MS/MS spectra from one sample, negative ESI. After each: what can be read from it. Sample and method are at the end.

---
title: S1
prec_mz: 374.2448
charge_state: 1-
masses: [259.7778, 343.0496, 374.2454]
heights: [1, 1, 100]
Best ion formula, uncertain: C21H32N3O3-. Another ion of the same compound would help confirm this. Observed at 5.8 min. Energy setting: 30.

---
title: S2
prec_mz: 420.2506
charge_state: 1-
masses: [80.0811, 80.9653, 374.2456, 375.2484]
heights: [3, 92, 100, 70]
Mass differences fit CH2O2 to 374.2456. The ion is C22H34N3O5-. A better scan would help confirm this. Some main peaks are unassigned, so the spectrum may be mixed. Observed at 5.8 min. Energy setting: 30.

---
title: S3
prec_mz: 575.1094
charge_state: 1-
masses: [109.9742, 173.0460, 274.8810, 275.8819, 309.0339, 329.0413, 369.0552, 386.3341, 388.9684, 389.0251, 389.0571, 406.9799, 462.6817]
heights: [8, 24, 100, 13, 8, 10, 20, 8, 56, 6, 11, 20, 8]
Likely inorganic or metal-containing ion. Observed at 5.8 min. Energy setting: 30.

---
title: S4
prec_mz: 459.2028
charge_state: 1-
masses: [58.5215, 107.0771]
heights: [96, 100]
Best ion formula, uncertain: C25H31O8-. A better scan would help confirm this. Some main peaks are unassigned, so the spectrum may be mixed. Observed at 5.8 min. Energy setting: 30.

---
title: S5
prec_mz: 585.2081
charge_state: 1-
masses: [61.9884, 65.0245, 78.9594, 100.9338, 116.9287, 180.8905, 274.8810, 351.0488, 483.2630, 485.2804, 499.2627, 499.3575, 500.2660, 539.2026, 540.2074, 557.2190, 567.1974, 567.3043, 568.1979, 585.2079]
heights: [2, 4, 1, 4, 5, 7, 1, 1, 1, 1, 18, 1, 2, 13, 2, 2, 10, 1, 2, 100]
Mass differences fit H2O to 567.1974, CH2O2 to 539.2026. No formula scored well. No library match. Observed at 5.8 min. Energy setting: 30.

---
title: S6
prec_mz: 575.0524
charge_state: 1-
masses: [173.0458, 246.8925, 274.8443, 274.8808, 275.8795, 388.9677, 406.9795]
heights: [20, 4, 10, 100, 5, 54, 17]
Likely inorganic or metal-containing ion. The spectrum may be mixed. Observed at 5.8 min. Energy setting: 30.

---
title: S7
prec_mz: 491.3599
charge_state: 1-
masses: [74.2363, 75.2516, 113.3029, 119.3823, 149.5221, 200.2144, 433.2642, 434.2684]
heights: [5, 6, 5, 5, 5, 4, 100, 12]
Best ion formula, uncertain: C26H51O8-. Some main peaks are unassigned, so the spectrum may be mixed. Observed at 5.9 min. Energy setting: 30.

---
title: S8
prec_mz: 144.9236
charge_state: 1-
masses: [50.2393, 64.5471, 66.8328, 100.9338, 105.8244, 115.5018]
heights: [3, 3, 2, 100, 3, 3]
Likely inorganic or metal-containing ion. A better scan would help confirm this. Observed at 5.9 min. Energy setting: 30.

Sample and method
Instrument: Thermo Orbitrap Exploris 120
Method: negative ion mode
Material: sterilized milk culture
Group: psychrophile
Treatment: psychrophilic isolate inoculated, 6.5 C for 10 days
Strain: isolate D73
Run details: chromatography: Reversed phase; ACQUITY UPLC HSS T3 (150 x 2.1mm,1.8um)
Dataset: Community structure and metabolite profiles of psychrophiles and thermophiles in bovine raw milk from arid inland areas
